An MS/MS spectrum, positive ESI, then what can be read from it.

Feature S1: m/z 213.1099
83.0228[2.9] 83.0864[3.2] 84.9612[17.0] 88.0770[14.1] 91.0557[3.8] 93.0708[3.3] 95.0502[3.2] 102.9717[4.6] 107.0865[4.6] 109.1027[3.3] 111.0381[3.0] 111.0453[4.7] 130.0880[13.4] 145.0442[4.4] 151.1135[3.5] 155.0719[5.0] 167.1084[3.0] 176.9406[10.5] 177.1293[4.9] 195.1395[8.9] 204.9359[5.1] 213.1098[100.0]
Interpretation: Tentative composition C9H18NaO4+. Another ion of the same compound would help confirm this. Observed at 3.5 min.

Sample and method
Organism or sample type: Zea mays
MS platform: Q-Exactive
Health: healthy
Method: Q-Exactive LC-MS/MS
Title: 3D-Maize I
Accession: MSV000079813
